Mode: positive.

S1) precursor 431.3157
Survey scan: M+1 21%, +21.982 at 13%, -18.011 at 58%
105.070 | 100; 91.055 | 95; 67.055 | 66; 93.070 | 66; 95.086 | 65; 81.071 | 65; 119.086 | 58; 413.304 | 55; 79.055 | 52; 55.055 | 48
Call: Ion C27H43O4+, likely [M+H]+ of C27H42O4; structure open. Likely class: Steroids and steroid derivatives. (p = 0.75). It comes off at 279 s. Energy setting: 60.
Annotated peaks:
55.055 = C4H7+
67.055 = C5H7+
79.055 = C6H7+
81.071 = C6H9+
91.055 = C7H7+
93.070 = C7H9+
95.086 = C7H11+
105.070 = C8H9+
119.086 = C9H11+

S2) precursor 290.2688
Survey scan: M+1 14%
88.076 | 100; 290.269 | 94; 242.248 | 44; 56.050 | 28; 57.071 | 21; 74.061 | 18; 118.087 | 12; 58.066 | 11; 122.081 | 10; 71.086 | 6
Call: Tentatively N,N-bis(2-hydroxyethyl)dodecan-1-amine oxide, CCCCCCCCCCCC[N+]([O-])(CCO)CCO or a related isomer (C16H35NO3, [M+H]+). Likely class: Organonitrogen compounds. (p = 0.52). It comes off at 281 s. Energy setting: 60.
Structure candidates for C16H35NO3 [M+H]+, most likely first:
52% N,N-bis(2-hydroxyethyl)dodecan-1-amine oxide, CCCCCCCCCCCC[N+]([O-])(CCO)CCO
48% not listed
Annotated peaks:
56.050 = C3H6N+
57.071 = C4H9+
58.066 = C3H8N+
71.086 = C5H11+
74.061 = C3H8NO+
88.076 = C4H10NO+
118.087 = C5H12NO2+ (C11H24O lost)
122.081 = C4H12NO3+ (C12H24 lost)
290.269 = precursor

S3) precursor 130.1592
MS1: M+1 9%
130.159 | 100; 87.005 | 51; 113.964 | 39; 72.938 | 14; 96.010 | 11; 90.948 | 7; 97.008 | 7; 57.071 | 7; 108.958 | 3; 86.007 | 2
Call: Tentative composition C8H20N+. The call may need more than this one scan. Some main peaks are unassigned, so the spectrum may be mixed. It comes off at 285 s. Energy setting: 60.

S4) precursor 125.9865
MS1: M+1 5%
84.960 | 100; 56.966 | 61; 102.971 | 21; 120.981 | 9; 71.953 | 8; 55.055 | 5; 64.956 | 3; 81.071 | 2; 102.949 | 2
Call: Reads as calcium adduct ion (CaC3H4NO2+). (p = 0.65). It comes off at 316 s. Energy setting: 60.

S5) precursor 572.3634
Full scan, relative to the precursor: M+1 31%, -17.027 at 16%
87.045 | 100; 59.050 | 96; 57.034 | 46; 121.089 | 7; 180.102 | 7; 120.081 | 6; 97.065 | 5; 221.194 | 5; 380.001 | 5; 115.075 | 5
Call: Low-mass fragments fit 120.081 C8H10N+, 97.065 C6H9O+, 87.045 C4H7O2+. No confident formula. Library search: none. It comes off at 367 s. Energy setting: 60.

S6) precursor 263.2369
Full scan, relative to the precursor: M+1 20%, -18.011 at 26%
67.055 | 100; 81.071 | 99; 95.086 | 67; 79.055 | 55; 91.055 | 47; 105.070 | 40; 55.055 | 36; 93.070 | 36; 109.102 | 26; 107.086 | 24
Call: Ion formula C18H31O+; adduct and structure open. Likely class: Fatty Acyls. (p = 1.00). It comes off at 377 s. Energy setting: 60.
Annotated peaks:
55.055 = C4H7+
67.055 = C5H7+ (C13H24O lost)
79.055 = C6H7+ (C12H24O lost)
81.071 = C6H9+ (C12H22O lost)
91.055 = C7H7+ (C11H24O lost)
93.070 = C7H9+ (C11H22O lost)
95.086 = C7H11+ (C11H20O lost)
105.070 = C8H9+ (C10H22O lost)
107.086 = C8H11+ (C10H20O lost)
109.102 = C8H13+ (C10H18O lost)

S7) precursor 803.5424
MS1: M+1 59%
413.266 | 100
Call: Ion formula C48H76NaO8+; adduct and structure open. This scan alone may not settle the call. It comes off at 388 s. Energy setting: 60.

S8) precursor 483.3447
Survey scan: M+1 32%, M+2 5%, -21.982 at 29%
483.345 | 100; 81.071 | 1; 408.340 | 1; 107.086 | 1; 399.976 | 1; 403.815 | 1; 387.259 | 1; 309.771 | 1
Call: Ion C29H48NaO4+, likely [M+Na]+ of C29H48O4; structure open. This scan alone may not settle the call. (p = 0.83). It comes off at 405 s. Energy setting: 60.
Structure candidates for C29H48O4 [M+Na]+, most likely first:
32% Lexacalcitol, C=C1C(=CC=C2CCCC3(C)C2CCC3C(C)OCCCC(O)(CC)CC)CC(O)CC1O
4% C=C1C(=CC=C2CCCC3(C)C2CCC3C(C)COCCC(O)(CC)CC)CC(O)CC1O
3% C=C(COCC(O)(CCC)CCC)C1CCC2C(=CC=C3CC(O)CC(O)C3)CCCC12C
3% C=C(COCCCC(O)(CC)CC)C1CCC2C(=CC=C3CC(O)CC(O)C3)CCCC12C
58% not listed
Annotated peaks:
81.071 = C6H9+
107.086 = C8H11+
408.340 = C29H44O+•
483.345 = precursor

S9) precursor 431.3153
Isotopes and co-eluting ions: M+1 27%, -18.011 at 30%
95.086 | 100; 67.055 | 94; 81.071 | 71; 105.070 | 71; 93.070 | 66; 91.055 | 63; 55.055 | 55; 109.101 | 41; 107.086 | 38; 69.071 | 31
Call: Ion C27H43O4+, likely [M+H]+ of C27H42O4; structure open. Likely class: Steroids and steroid derivatives. (p = 0.74). It comes off at 427 s. Energy setting: 60.
Annotated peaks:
55.055 = C4H7+
67.055 = C5H7+
69.071 = C5H9+
81.071 = C6H9+
91.055 = C7H7+
93.070 = C7H9+
95.086 = C7H11+
105.070 = C8H9+
107.086 = C8H11+
109.101 = C8H13+

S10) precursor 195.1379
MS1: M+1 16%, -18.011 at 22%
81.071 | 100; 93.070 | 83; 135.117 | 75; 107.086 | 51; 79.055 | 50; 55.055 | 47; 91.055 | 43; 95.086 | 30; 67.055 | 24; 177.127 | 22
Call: Ion C12H19O2+, likely [M+H]+ of C12H18O2; structure open. Likely class: Lactones. (p = 0.81). It comes off at 437 s. Energy setting: 60.
Annotated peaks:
55.055 = C4H7+ (C8H12O2 lost)
67.055 = C5H7+ (C7H12O2 lost)
79.055 = C6H7+ (C6H12O2 lost)
81.071 = C6H9+ (C6H10O2 lost)
91.055 = C7H7+ (C5H12O2 lost)
93.070 = C7H9+ (C5H10O2 lost)
95.086 = C7H11+ (C5H8O2 lost)
107.086 = C8H11+ (C4H8O2 lost)
135.117 = C10H15+ (C2H4O2 lost)
177.127 = C12H17O+ (H2O lost)

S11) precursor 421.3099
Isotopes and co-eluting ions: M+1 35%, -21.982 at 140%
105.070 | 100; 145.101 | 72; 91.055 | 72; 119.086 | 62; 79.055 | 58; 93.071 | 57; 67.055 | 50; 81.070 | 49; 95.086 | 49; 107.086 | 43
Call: Tentative composition C29H41O2+. (p = 0.78). It comes off at 452 s. Energy setting: 60.
Annotated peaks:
67.055 = C5H7+
79.055 = C6H7+
81.070 = C6H9+
91.055 = C7H7+
93.071 = C7H9+
95.086 = C7H11+
105.070 = C8H9+
107.086 = C8H11+
119.086 = C9H11+
145.101 = C11H13+

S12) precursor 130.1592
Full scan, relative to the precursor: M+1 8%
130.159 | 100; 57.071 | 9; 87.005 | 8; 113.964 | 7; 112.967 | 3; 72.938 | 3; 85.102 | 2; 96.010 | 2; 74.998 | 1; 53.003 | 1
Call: Tentative composition C8H20N+. It comes off at 452 s. Energy setting: 60.

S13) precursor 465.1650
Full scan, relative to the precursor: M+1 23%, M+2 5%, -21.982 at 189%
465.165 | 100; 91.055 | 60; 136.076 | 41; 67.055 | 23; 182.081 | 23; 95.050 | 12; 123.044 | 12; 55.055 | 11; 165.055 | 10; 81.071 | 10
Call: Low-mass fragments fit 136.076 C8H10NO+, 123.044 C7H7O2+, 95.050 C6H7O+, 91.055 C7H7+, 81.071 C6H9+, 67.055 C5H7+. Commonly read as 136.076 (tyrosine immonium), 91.055 (benzyl or tropylium), though other structures fit. No confident formula. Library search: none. It comes off at 476 s. Energy setting: 60.

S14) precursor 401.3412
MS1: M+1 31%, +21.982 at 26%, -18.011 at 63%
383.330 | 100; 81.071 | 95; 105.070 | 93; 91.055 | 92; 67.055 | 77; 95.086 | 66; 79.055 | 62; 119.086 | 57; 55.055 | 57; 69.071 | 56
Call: Ion formula C27H45O2+; adduct and structure open. Likely class: Steroids and steroid derivatives. (p = 1.00). It comes off at 481 s. Energy setting: 60.
Structure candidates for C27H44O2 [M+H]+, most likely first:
20% alfacalcidol, C=C1C(=CC=C2CCCC3(C)C2CCC3C(C)CCCC(C)C)CC(O)CC1O
9% Calcidiol, C=C1CCC(O)CC1=CC=C1CCCC2(C)C1CCC2C(C)CCCC(C)(C)O
6% C=C1C(=CC=C2CCCC3(C)C2CCC3C(C)CCCC(C)(C)O)CCCC1O
6% C=C1CC(O)C(O)CC1=CC=C1CCCC2(C)C1CCC2C(C)CCCC(C)C
59% not listed
Annotated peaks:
55.055 = C4H7+
67.055 = C5H7+
69.071 = C5H9+
79.055 = C6H7+
81.071 = C6H9+
91.055 = C7H7+
95.086 = C7H11+
105.070 = C8H9+
119.086 = C9H11+

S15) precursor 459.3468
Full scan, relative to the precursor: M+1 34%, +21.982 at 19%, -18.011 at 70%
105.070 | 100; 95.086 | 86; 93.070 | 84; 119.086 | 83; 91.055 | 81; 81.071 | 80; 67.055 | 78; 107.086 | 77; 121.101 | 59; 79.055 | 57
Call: Ion C29H47O4+, likely [M+H]+ of C29H46O4; structure open. Likely class: Prenol lipids. (p = 0.89). It comes off at 481 s. Energy setting: 60.
Annotated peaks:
67.055 = C5H7+
79.055 = C6H7+
81.071 = C6H9+
91.055 = C7H7+
93.070 = C7H9+
95.086 = C7H11+
105.070 = C8H9+
107.086 = C8H11+
119.086 = C9H11+
121.101 = C9H13+

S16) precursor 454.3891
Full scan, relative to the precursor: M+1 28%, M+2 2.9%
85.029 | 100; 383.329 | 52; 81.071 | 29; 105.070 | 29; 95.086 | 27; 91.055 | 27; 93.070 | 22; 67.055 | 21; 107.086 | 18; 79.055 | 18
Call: Tentative composition C27H52NO4+. The call may need more than this one scan. (p = 0.83). It comes off at 485 s. Energy setting: 60.
Annotated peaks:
67.055 = C5H7+
79.055 = C6H7+
81.071 = C6H9+
85.029 = C4H5O2+
91.055 = C7H7+
93.070 = C7H9+
95.086 = C7H11+
105.070 = C8H9+
107.086 = C8H11+

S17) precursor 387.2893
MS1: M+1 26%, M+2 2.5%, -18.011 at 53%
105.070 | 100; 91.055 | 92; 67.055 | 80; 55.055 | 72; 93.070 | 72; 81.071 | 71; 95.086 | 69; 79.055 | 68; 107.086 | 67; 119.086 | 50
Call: Tentatively the lipid MG 22:5 (C25H40O4, [M+H-H2O]+). (p = 0.58). It comes off at 485 s. Energy setting: 60.
Annotated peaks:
55.055 = C4H7+
67.055 = C5H7+
79.055 = C6H7+
81.071 = C6H9+
91.055 = C7H7+
93.070 = C7H9+
95.086 = C7H11+
105.070 = C8H9+
107.086 = C8H11+
119.086 = C9H11+

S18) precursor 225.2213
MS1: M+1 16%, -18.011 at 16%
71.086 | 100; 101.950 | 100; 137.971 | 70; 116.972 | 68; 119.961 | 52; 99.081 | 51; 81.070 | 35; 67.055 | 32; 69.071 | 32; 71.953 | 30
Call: Ion C15H29O+, likely [M+H]+ of C15H28O; structure open. Some main peaks are unassigned, so the spectrum may be mixed. It comes off at 492 s. Energy setting: 60.

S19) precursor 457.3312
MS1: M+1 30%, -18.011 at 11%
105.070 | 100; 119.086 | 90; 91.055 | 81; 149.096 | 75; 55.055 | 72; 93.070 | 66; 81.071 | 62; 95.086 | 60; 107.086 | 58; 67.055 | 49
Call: Ion C29H45O4+, likely [M+H]+ of C29H44O4; structure open. (p = 0.88). It comes off at 498 s. Energy setting: 60.
Structure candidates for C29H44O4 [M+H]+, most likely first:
9% 30-Norhederagenin, C=C1CCC2(C(=O)O)CCC3(C)C(=CCC4C5(C)CCC(O)C(C)(CO)C5CCC43C)C2C1
4% CC1=C2C3=CCC4C5(C)CC(O)C(O)C(C)C5CCC4(C)C3(C)CCC2(C(=O)O)CCC1C
87% not listed
Annotated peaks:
55.055 = C4H7+
67.055 = C5H7+
81.071 = C6H9+
91.055 = C7H7+
93.070 = C7H9+
95.086 = C7H11+
105.070 = C8H9+
107.086 = C8H11+
119.086 = C9H11+
149.096 = C10H13O+

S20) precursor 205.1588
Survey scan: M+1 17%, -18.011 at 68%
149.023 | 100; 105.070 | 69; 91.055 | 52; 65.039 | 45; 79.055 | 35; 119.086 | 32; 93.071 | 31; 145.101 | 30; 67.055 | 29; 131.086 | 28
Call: Ion formula C14H21O+; adduct and structure open. (p = 1.00). It comes off at 500 s. Energy setting: 60.
Annotated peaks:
65.039 = C5H5+ (C9H16O lost)
67.055 = C5H7+ (C9H14O lost)
79.055 = C6H7+ (C8H14O lost)
91.055 = C7H7+ (C7H14O lost)
93.071 = C7H9+ (C7H12O lost)
105.070 = C8H9+ (C6H12O lost)
119.086 = C9H11+ (C5H10O lost)
131.086 = C10H11+ (C4H10O lost)
145.101 = C11H13+ (C3H8O lost)

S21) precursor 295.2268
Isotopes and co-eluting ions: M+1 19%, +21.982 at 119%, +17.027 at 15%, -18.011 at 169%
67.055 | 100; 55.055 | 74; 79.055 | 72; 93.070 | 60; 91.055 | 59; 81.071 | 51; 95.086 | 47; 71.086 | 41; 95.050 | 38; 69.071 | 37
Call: Ion C18H31O3+, likely [M+H]+ of C18H30O3; structure open. (p = 0.74). It comes off at 502 s. Energy setting: 60.
Annotated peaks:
55.055 = C4H7+
67.055 = C5H7+
69.071 = C5H9+
71.086 = C5H11+
79.055 = C6H7+
81.071 = C6H9+
91.055 = C7H7+
93.070 = C7H9+
95.050 = C6H7O+
95.086 = C7H11+

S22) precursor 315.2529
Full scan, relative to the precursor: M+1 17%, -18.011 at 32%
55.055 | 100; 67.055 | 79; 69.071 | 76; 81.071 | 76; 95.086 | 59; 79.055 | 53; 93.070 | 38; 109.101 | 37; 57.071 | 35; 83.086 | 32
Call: Ion C18H35O4+, likely [M+H]+ of C18H34O4; structure open. Likely class: Fatty Acyls. (p = 0.89). It comes off at 507 s. Energy setting: 60.
Annotated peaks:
55.055 = C4H7+
57.071 = C4H9+
67.055 = C5H7+
69.071 = C5H9+
79.055 = C6H7+
81.071 = C6H9+
83.086 = C6H11+
93.070 = C7H9+
95.086 = C7H11+
109.101 = C8H13+

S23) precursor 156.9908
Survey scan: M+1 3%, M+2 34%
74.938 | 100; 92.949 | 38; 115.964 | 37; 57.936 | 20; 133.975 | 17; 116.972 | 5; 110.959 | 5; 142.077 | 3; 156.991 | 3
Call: Likely inorganic or metal-containing ion. (p = 0.80). It comes off at 520 s. Energy setting: 60.

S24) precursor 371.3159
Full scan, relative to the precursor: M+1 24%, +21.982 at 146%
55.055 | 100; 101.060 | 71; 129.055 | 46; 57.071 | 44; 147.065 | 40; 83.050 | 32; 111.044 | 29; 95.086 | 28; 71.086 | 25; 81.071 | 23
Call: [M+H]+ of C22H42O4; best candidate, uncertain: Di(2-ethylhexyl) adipate, CCCCC(CC)COC(=O)CCCCC(=O)OCC(CC)CCCC. Likely class: Fatty Acyls. (p = 0.54). It comes off at 537 s. Energy setting: 60.
Structure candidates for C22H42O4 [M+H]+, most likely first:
54% Di(2-ethylhexyl) adipate, CCCCC(CC)COC(=O)CCCCC(=O)OCC(CC)CCCC
46% not listed
Annotated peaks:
55.055 = C4H7+
57.071 = C4H9+
71.086 = C5H11+
81.071 = C6H9+
83.050 = C5H7O+
95.086 = C7H11+
101.060 = C5H9O2+
111.044 = C6H7O2+
129.055 = C6H9O3+
147.065 = C6H11O4+

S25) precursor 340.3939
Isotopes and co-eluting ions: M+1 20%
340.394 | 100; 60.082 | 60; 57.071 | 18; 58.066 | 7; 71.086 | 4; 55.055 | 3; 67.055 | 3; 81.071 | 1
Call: Ion C23H50N+, likely [M]+ of C23H50N; structure open. Likely class: Organonitrogen compounds. (p = 0.71). It comes off at 539 s. Energy setting: 60.
Structure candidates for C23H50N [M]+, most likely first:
30% Eicosyltrimethylammonium, CCCCCCCCCCCCCCCCCCCC[N+](C)(C)C
4% CC(C)CCCC(C)CCCC(C)CCCC(C)CC[N+](C)(C)C
66% not listed
Annotated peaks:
55.055 = C4H7+
57.071 = C4H9+
58.066 = C3H8N+
60.082 = C3H10N+
71.086 = C5H11+
340.394 = precursor

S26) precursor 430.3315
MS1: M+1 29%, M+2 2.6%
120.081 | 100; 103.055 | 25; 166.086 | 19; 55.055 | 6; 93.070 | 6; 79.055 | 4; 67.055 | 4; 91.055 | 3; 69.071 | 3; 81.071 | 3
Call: Tentatively the lipid FA 18:1 amide of phenylalanine (C27H43NO3, [M+H]+). (p = 0.52). It comes off at 557 s. Energy setting: 60.
Annotated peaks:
55.055 = C4H7+
67.055 = C5H7+
79.055 = C6H7+
93.070 = C7H9+
103.055 = C8H7+
120.081 = C8H10N+
166.086 = C9H12NO2+

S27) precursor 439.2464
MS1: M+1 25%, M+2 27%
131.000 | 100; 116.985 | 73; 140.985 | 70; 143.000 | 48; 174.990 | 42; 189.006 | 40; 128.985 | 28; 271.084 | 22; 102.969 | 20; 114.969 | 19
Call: No confident formula. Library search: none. It comes off at 561 s. Energy setting: 60.

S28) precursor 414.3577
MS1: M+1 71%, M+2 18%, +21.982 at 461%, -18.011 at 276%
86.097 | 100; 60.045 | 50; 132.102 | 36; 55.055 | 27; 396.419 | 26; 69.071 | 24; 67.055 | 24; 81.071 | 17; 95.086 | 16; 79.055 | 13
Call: Low-mass fragments fit 132.102 C6H14NO2+, 95.086 C7H11+, 86.097 C5H12N+, 81.071 C6H9+, 79.055 C6H7+, 69.071 C5H9+. Commonly read as 86.097 (leucine or isoleucine immonium), though other structures fit. No confident formula. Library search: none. It comes off at 563 s. Energy setting: 60.

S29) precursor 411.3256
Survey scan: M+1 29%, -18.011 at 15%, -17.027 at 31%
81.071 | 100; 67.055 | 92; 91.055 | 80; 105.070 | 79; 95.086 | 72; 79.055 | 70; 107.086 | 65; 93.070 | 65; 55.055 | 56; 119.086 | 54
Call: Low-mass fragments fit 119.086 C9H11+, 107.086 C8H11+, 105.070 C8H9+, 95.086 C7H11+, 93.070 C7H9+, 91.055 C7H7+, 81.071 C6H9+, 79.055 C6H7+. Commonly read as 91.055 (benzyl or tropylium), though other structures fit. No confident formula. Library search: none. It comes off at 580 s. Energy setting: 60.

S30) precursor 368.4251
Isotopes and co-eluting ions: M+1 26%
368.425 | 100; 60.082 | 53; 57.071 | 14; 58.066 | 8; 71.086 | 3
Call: Tentatively docosyl(trimethyl)azanium, CCCCCCCCCCCCCCCCCCCCCC[N+](C)(C)C or a related isomer (C25H54N, [M]+). Likely class: Organonitrogen compounds. (p = 0.53). It comes off at 584 s. Energy setting: 60.
Structure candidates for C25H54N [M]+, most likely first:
46% docosyl(trimethyl)azanium, CCCCCCCCCCCCCCCCCCCCCC[N+](C)(C)C
54% not listed
Annotated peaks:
57.071 = C4H9+
58.066 = C3H8N+
60.082 = C3H10N+
71.086 = C5H11+
368.425 = precursor

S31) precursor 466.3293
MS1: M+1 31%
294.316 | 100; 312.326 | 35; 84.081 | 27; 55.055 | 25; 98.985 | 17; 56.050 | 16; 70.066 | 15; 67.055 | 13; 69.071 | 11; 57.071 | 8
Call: Ion formula C23H49NO6P+; adduct and structure open. It comes off at 588 s. Energy setting: 60.

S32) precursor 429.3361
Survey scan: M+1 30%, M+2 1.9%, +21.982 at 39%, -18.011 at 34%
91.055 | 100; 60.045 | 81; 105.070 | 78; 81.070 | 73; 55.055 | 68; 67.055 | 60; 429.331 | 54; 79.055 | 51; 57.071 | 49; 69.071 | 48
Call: Low-mass fragments fit 105.070 C8H9+, 91.055 C7H7+, 81.070 C6H9+, 79.055 C6H7+, 69.071 C5H9+, 67.055 C5H7+. Commonly read as 91.055 (benzyl or tropylium), though other structures fit. No confident formula. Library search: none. It comes off at 593 s. Energy setting: 60.

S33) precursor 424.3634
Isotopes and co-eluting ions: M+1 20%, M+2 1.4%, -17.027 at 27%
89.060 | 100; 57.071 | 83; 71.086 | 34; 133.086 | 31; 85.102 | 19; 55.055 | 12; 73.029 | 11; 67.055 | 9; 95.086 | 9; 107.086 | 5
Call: Tentatively Laureth-5, CCCCCCCCCCCCOCCOCCOCCOCCOCCO or a related isomer (C22H46O6, [M+NH4]+). Likely class: Organooxygen compounds. (p = 0.65). It comes off at 606 s. Energy setting: 60.
Structure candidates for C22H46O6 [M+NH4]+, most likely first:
65% Laureth-5, CCCCCCCCCCCCOCCOCCOCCOCCOCCO
7% CCCCCC(C)CCCCCOCCOCCOCCOCCOCCO
6% CCCCCCCCC(C)CCOCCOCCOCCOCCOCCO
3% CCCCCCC(C)CCCCOCCOCCOCCOCCOCCO
19% not listed
Annotated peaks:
55.055 = C4H7+
57.071 = C4H9+
67.055 = C5H7+
71.086 = C5H11+
73.029 = C3H5O2+
85.102 = C6H13+
95.086 = C7H11+
107.086 = C8H11+

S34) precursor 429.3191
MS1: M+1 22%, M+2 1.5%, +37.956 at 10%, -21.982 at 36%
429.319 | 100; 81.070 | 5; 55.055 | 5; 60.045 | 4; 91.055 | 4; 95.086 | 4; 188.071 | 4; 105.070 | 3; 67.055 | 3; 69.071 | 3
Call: Likely Laureth-5, CCCCCCCCCCCCOCCOCCOCCOCCOCCO or a close isomer (C22H46O6, [M+Na]+). Likely class: Organooxygen compounds. This ion alone may not settle the call. (p = 0.72). It comes off at 606 s. Energy setting: 60.
Annotated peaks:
55.055 = C4H7+
67.055 = C5H7+
69.071 = C5H9+
81.070 = C6H9+
91.055 = C7H7+
95.086 = C7H11+
105.070 = C8H9+
429.319 = precursor

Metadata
Source: Rattus norvegicus
Instrument: Thermo Q Exactive Orbitrap
Material: feces
Health: CCl4-induced liver fibrosis
Dose: 0.07875 g/kg body weight
Treatment: Rhododendron molle extract
Time: 2 weeks
Sample metadata: chromatography: Reversed phase; ACQUITY UPLC HSS T3 (100 x 2.1mm, 1.8um)
Study: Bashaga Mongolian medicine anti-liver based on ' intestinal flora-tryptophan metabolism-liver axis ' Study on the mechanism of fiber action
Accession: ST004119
